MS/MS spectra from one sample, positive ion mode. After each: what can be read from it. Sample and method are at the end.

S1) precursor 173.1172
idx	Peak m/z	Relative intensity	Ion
1	110.1045	100
2	109.1012	81	C8H13+ (loss of CH2O2 + H2O)
3	128.1150	49
4	95.0855	39	C7H11+ (loss of C2H6O3)
5	113.0597	37	C6H9O2+ (loss of C3H8O)
6	67.0543	32	C5H7+
7	127.1118	25	C8H15O+ (loss of CH2O2)
8	149.9615	22
9	155.1067	21	C9H15O2+ (loss of H2O)
10	167.9719	20
11	155.0703	18
12	127.0755	16	C7H11O2+ (loss of C2H6O)
13	85.0648	14	C5H9O+ (loss of C4H8O2)
14	95.0491	14	C6H7O+ (loss of C3H10O2)
15	71.0492	13	C4H7O+
16	137.0961	13	C9H13O+ (loss of 2 H2O)
17	117.0911	12	C6H13O2+ (loss of C3H4O)
18	81.0699	11	C6H9+ (loss of C3H8O3)
19	69.0700	10	C5H9+
20	111.0442	9	C6H7O2+ (loss of C3H10O)
21	173.1171	9	precursor
22	113.0961	8	C7H13O+ (loss of C2H4O2)
Interpretation: Likely formula C9H16O3 ([M+H]+, ion C9H17O3+). Confidence 0.83. Elutes at 10.1 min.

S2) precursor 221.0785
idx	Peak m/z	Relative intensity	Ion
1	193.1588	100
2	161.0962	75
3	165.0911	65
4	221.0788	55	precursor
5	137.0962	55	C9H13O+ (loss of CHNaO3)
6	111.0805	52	C7H11O+
7	175.1483	50
8	153.0910	39	C9H13O2+ (loss of CHNaO2)
9	57.0702	34	C4H9+
10	109.1013	32	C8H13+
11	121.0648	28	C8H9O+
12	107.0856	17	C8H11+
13	119.0856	16	C9H11+
14	203.1434	15
15	133.1012	14
16	83.0855	14	C6H11+
17	203.1795	13
18	151.1120	11
19	69.0700	11	C5H9+
20	135.1170	11
21	123.0806	11	C8H11O+ (loss of C2H3NaO3)
22	95.0856	10	C7H11+
Interpretation: Likely formula C10H14O4 ([M+Na]+, ion C10H14NaO4+). Another ion of the same compound would help confirm this. Confidence 0.70. Elutes at 10.2 min.

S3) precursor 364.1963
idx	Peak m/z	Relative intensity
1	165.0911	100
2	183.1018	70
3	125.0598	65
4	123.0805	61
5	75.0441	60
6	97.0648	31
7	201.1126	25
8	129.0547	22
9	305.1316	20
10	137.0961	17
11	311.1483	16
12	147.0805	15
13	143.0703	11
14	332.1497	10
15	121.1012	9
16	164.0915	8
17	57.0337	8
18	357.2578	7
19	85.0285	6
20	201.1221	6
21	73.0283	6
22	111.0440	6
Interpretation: Ranked ion formulas (unconfirmed): C16H30NO8+ 0.79. Assuming C16H30NO8+: assigned ions: 311.1483 C16H23O6+, 201.1126 C10H17O4+, 183.1018 C10H15O3+, 165.0911 C10H13O2+, 164.0915 C6H14NO4+, 147.0805 C10H11O+, 143.0703 C7H11O3+, 137.0961 C9H13O+, 129.0547 C6H9O3+, 125.0598 C7H9O2+, 123.0805 C8H11O+, 111.0440 C6H7O2+, 97.0648 C6H9O+, 85.0285 C4H5O2+, 75.0441 C3H7O2+, 73.0283 C3H5O2+, 57.0337 C3H5O+. Elutes at 10.2 min.

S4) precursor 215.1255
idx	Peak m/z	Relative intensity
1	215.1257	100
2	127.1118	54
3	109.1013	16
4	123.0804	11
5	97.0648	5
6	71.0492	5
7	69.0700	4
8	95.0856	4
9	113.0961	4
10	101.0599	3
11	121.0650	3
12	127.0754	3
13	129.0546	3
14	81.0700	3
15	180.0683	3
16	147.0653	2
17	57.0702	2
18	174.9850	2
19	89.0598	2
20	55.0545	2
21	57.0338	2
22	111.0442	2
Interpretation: Ranked ion formulas (unconfirmed): C9H20NaO4+ 0.17. Elutes at 10.3 min.

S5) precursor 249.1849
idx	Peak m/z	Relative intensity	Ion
1	59.0494	100	C3H7O+
2	161.0962	66	C11H13O+ (loss of C5H12O)
3	213.1119	63
4	137.0598	59	C8H9O2+
5	175.0966	58
6	249.1851	44	precursor
7	111.0805	38	C7H11O+
8	83.0856	35	C6H11+
9	231.1234	34
10	93.0699	34	C7H9+
11	57.0702	24	C4H9+
12	71.0856	19	C5H11+
13	123.0442	18	C7H7O2+
14	157.1017	15
15	153.0340	15
16	157.0859	14
17	160.1249	13	C12H16+•
18	115.1119	12	C7H15O+
19	121.1013	11
20	117.0911	10	C6H13O2+
21	115.0755	10	C6H11O2+
22	150.0678	9
Interpretation: Likely formula C16H24O2 ([M+H]+, ion C16H25O2+). Confidence 0.73. Elutes at 10.4 min.

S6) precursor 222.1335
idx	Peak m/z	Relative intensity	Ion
1	87.0441	100	C4H7O2+
2	159.1017	78	C8H15O3+ (loss of CH5NO2)
3	204.1383	31
4	194.1626	17
5	162.0551	13
6	160.0757	12
7	187.0966	12	C9H15O4+ (loss of H2O + NH3)
8	95.0854	12	C7H11+
9	190.1225	11
10	141.0908	11	C8H13O2+ (loss of CH7NO3)
11	204.0653	9
12	176.1517	8
13	166.0944	7
14	162.0993	5
15	145.0521	5
16	109.1009	5	C8H13+
17	138.0990	5
18	204.1015	5
19	111.0804	4
20	123.0804	4
21	153.0912	3
22	205.1434	3
Interpretation: Likely formula C9H16O5 ([M+NH4]+, ion C9H20NO5+). Confidence 0.88. Elutes at 10.5 min.

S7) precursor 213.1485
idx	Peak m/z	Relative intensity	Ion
1	149.0962	100	C10H13O+ (loss of C2H8O2)
2	195.1017	88
3	177.0911	67
4	167.1068	51	C10H15O2+ (loss of C2H6O)
5	121.1012	40
6	107.0855	27	C8H11+
7	69.0700	22	C5H9+
8	195.1383	21	C12H19O2+ (loss of H2O)
9	83.0855	21	C6H11+
10	97.1012	20	C7H13+
11	153.0912	17	C9H13O2+ (loss of C3H8O)
12	135.0803	16	C9H11O+ (loss of C3H10O2)
13	213.1469	16	precursor
14	139.0755	15	C8H11O2+ (loss of C4H10O)
15	95.0856	14	C7H11+
16	139.1118	13	C9H15O+ (loss of C3H6O2)
17	177.1636	13
18	57.0702	13	C4H9+
19	133.1011	13	C10H13+ (loss of C2H8O3)
20	111.0804	12	C7H11O+
21	93.0700	11	C7H9+
22	151.0755	11	C9H11O2+ (loss of C3H10O)
Interpretation: Likely formula C12H20O3 ([M+H]+, ion C12H21O3+). Confidence 0.80. Elutes at 10.5 min.

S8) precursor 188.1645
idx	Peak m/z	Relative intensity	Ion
1	188.1646	100	precursor
2	156.1385	68	C9H18NO+ (loss of CH4O)
3	153.0910	32
4	109.1013	14	C8H13+ (loss of C2H9NO2)
5	171.1016	13
6	139.1119	12	C9H15O+ (loss of CH7NO)
7	170.1176	12
8	69.0701	12	C5H9+
9	125.0964	11	C8H13O+ (loss of C2H9NO)
10	171.1384	11	C10H19O2+ (loss of NH3)
11	86.0600	9	C4H8NO+
12	107.0855	9	C8H11+ (loss of C2H11NO2)
13	135.1170	8	C10H15+ (loss of 2 H2O + NH3)
14	121.1012	8
15	110.1045	8
16	97.1012	7	C7H13+ (loss of C3H9NO2)
17	93.0700	7	C7H9+ (loss of C3H13NO2)
18	95.0855	6	C7H11+ (loss of C3H11NO2)
19	81.0699	6	C6H9+
20	153.1273	6	C10H17O+ (loss of H2O + NH3)
21	127.1118	5	C8H15O+ (loss of C2H7NO)
22	111.1169	5	C8H15+ (loss of C2H7NO2)
Interpretation: Likely formula C10H21NO2 ([M+H]+, ion C10H22NO2+). Confidence 0.78. Elutes at 10.5 min.

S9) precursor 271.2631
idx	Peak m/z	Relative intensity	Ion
1	271.2632	100	precursor
2	229.2163	40	C14H29O2+ (loss of C3H6)
3	115.1231	26
4	225.1958	23
5	57.0701	19	C4H9+
6	103.0753	17	C5H11O2+
7	71.0856	17	C5H11+
8	99.0917	16
9	117.0910	15	C6H13O2+
10	83.0855	13	C6H11+
11	69.0700	13	C5H9+
12	85.1012	12	C6H13+
13	97.0648	9	C6H9O+
14	235.1327	8
15	109.1012	7	C8H13+
16	111.0804	7	C7H11O+
17	147.0805	7
18	253.1578	6
19	139.9940	6
20	97.1012	6	C7H13+
21	119.0859	6
22	146.0411	5
Interpretation: Likely formula C17H34O2 ([M+H]+, ion C17H35O2+). Confidence 0.81. Elutes at 10.6 min.
Ranked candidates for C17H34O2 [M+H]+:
Isopropyl myristate, CCCCCCCCCCCCCC(=O)OC(C)C, p=10%
Propyl tetradecanoate, CCCCCCCCCCCCCC(=O)OCCC, p=4%
something else, p=86%

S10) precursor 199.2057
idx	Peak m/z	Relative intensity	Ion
1	111.1169	100	C8H15+ (loss of C5H12O)
2	69.0700	86	C5H9+
3	121.1012	19
4	83.0856	17	C6H11+
5	181.0861	14
6	97.1012	13	C7H13+
7	163.1482	11
8	55.0545	11	C4H7+
9	181.1224	9
10	107.0856	9
11	181.1587	9
12	123.0804	8
13	93.0699	8
14	111.0805	8
15	139.0754	8
16	153.0911	7
17	95.0856	7	C7H11+
18	81.0699	7	C6H9+
19	125.0963	6
20	163.0755	6
21	135.1170	6
22	139.1119	6
Interpretation: Likely formula C13H26O ([M+H]+, ion C13H27O+). Confidence 0.89. Elutes at 10.8 min.

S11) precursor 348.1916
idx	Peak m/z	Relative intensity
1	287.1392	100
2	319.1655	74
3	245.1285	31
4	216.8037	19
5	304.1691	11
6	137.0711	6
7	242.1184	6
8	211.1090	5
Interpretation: Ranked ion formulas (unconfirmed): C18H26N3O4+ 0.84. The first would be C18H25N3O4 as [M+H]+. Assuming C18H26N3O4+: main product ions: 319.1655 C17H23N2O4+, 287.1392 C16H19N2O3+, 245.1285 C14H17N2O2+, 242.1184 C15H16NO2+, 137.0711 C7H9N2O+. Elutes at 11.0 min.

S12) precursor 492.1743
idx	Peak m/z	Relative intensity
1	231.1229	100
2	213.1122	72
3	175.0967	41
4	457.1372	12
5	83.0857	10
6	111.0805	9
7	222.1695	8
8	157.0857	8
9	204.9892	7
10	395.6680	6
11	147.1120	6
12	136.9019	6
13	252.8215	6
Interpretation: Ranked ion formulas (unconfirmed): C17H34NO13S+ 0.13. Losses from the precursor: H2O + NH3 to 457.1372. Low-mass fragments fit 157.0857 C8H13O3+, 111.0805 C7H11O+, 83.0857 C6H11+. Elutes at 11.2 min.

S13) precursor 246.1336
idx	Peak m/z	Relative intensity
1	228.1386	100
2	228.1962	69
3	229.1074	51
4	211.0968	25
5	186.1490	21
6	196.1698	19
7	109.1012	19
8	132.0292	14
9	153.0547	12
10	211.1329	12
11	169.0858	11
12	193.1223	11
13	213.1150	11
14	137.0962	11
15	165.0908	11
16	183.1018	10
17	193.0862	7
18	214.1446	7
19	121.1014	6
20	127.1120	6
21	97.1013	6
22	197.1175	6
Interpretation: Best ion formula, uncertain: C11H20NO5+. Elutes at 11.3 min.

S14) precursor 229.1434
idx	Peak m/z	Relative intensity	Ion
1	115.1231	100
2	121.1012	94
3	141.0910	64	C8H13O2+ (loss of C4H8O2)
4	169.0861	58	C9H13O3+ (loss of C3H8O)
5	137.0962	54	C9H13O+ (loss of C3H8O3)
6	229.1436	53	precursor
7	109.1013	45	C8H13+
8	123.0805	43	C8H11O+
9	95.0855	39	C7H11+
10	165.0913	39	C10H13O2+ (loss of C2H8O2)
11	115.0756	38	C6H11O2+
12	83.0855	37	C6H11+
13	57.0702	36	C4H9+
14	183.1016	35	C10H15O3+ (loss of C2H6O)
15	89.0597	34	C4H9O2+
16	101.0598	27	C5H9O2+
17	139.1119	26	C9H15O+ (loss of C3H6O3)
18	211.0967	26
19	129.0547	25	C6H9O3+
20	183.1382	25	C11H19O2+ (loss of CH2O2)
21	100.0757	24
22	147.0653	23	C6H11O4+ (loss of C6H10)
Interpretation: Likely formula C12H20O4 ([M+H]+, ion C12H21O4+). Confidence 0.90. Elutes at 11.3 min.

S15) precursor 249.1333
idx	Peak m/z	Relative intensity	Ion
1	213.1123	100	C11H17O4+ (loss of 2 H2O)
2	175.0966	91	C8H15O4+ (loss of C3H6O2)
3	59.0494	79	C3H7O+
4	167.1067	78	C10H15O2+ (loss of CH6O4)
5	121.1012	66
6	161.0961	62
7	231.1228	58	C11H19O5+ (loss of H2O)
8	137.0600	52	C8H9O2+
9	185.1174	51	C10H17O3+ (loss of CH2O2 + H2O)
10	111.0804	40	C7H11O+
11	83.0855	36	C6H11+
12	195.1017	35	C11H15O3+ (loss of 3 H2O)
13	149.0962	33	C10H13O+
14	93.0700	27	C7H9+
15	139.1118	24	C9H15O+
16	231.0807	23
17	131.0858	19	C10H11+
18	231.1374	17
19	57.0702	17	C4H9+
20	107.0857	16	C8H11+
21	157.1015	16
22	157.0860	16	C8H13O3+ (loss of C3H8O3)
Interpretation: A weak lead: MG 8:1;O2, C11H20O6, [M+H]+. Confidence 0.51. Elutes at 11.5 min.

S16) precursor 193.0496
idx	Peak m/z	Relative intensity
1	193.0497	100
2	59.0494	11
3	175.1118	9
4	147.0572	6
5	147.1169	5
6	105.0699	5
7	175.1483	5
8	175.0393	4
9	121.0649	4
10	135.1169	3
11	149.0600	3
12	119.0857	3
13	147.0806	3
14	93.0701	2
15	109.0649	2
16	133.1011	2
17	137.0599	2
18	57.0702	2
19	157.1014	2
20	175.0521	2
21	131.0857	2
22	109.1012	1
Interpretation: Likely formula C10H8O4 ([M+H]+, ion C10H9O4+). Elutes at 11.5 min.

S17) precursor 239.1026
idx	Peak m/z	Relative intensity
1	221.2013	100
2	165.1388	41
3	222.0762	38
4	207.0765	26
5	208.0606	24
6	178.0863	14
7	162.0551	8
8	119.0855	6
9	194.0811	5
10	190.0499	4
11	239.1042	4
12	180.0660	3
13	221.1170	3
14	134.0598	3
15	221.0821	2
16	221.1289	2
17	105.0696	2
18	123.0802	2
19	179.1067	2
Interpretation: Best ion formula, uncertain: C11H15N2O4+. Elutes at 11.5 min.

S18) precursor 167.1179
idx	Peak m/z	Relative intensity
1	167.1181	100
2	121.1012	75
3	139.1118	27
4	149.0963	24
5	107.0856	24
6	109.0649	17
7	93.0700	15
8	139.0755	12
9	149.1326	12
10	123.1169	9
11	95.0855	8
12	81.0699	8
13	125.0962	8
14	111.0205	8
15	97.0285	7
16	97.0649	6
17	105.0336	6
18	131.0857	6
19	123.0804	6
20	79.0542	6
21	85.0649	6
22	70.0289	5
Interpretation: Best ion formula, uncertain: C9H15N2O+. Elutes at 11.6 min.

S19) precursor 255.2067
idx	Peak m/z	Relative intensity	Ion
1	115.1231	100	C6H15N2+
2	255.2069	92	precursor
3	219.1017	46
4	237.1122	25
5	177.0912	23
6	237.1960	21	C14H25N2O+ (loss of H2O)
7	141.0914	19	C8H13O2+
8	149.0963	19
9	123.0805	16	C8H11O+
10	209.1173	14
11	191.1066	14
12	95.0856	10	C7H11+
13	173.0965	9
14	159.0802	8
15	69.0700	8	C5H9+
16	195.1016	7
17	57.0701	7	C4H9+
18	111.1167	7	C8H15+
19	83.0856	7	C6H11+
20	135.1170	7	C10H15+
21	97.1013	6	C7H13+
22	121.1013	6
Interpretation: Best ion formula, uncertain: C14H27N2O2+. Confidence 0.79. Elutes at 11.7 min.

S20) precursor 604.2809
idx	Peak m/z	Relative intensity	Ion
1	245.1385	100	C12H21O5+
2	189.1122	22	C9H17O4+
3	263.1492	16	C12H23O6+
4	157.0863	14	C8H13O3+
5	314.3928	7
6	83.0857	7	C6H11+
7	91.9848	6
8	377.0122	6
9	304.1631	6
10	231.1235	6	C11H19O5+
11	145.0495	6	C6H9O4+
12	562.1391	6
13	213.1130	6	C11H17O4+
14	576.5707	6
15	140.9076	6
16	227.1275	6	C12H19O4+
17	470.3758	5
18	190.7786	5
19	201.9406	5
Interpretation: Best ion formula, uncertain: C24H46NO16+. Confidence 0.51. Elutes at 11.9 min.

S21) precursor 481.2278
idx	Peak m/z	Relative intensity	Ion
1	301.1646	100	C15H25O6+
2	245.1384	71	C12H21O5+
3	227.1276	20	C12H19O4+
4	283.1537	20	C15H23O5+
5	163.1118	19	C11H15O+
6	121.1011	16
7	139.1117	10	C9H15O+
8	181.1220	10	C11H17O2+
9	135.1165	7	C10H15+
10	145.1010	7	C11H13+
11	265.1437	6
12	132.8833	5
13	350.8932	5
14	304.1758	5
15	106.8483	5
16	98.1262	5
17	113.8621	5
18	109.9376	5
19	194.9991	5
20	227.1145	5
21	111.1170	5	C8H15+
22	62.0625	5
Interpretation: Likely formula C21H36O12 ([M+H]+, ion C21H37O12+). Confidence 0.75. Elutes at 12.2 min.

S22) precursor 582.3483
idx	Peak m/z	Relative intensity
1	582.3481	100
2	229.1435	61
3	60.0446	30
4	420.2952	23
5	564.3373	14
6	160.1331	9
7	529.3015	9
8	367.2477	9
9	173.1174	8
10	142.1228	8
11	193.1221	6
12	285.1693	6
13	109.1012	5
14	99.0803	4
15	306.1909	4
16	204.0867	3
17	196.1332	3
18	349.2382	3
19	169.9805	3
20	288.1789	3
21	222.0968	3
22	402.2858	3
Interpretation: Losses from the precursor: H2O to 564.3373, C6H10O5 to 420.2952. Low-mass fragments fit 173.1174 C9H17O3+, 160.1331 C8H18NO2+, 142.1228 C8H16NO+, 109.1012 C8H13+, 99.0803 C6H11O+, 60.0446 C2H6NO+. Elutes at 12.4 min.

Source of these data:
Listed for the study as a whole: Synechococcus, environmental samples
Instrument: Q Exactive HF
Study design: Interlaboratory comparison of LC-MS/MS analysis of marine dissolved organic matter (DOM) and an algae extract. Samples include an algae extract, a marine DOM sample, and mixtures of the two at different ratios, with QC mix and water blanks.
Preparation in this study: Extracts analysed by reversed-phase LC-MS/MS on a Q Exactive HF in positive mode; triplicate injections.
Material: algae extract
Method: positive mode LC-MS/MS, Q Exactive HF
Title: DOM Interlab-LCMS 2021 - Lab24
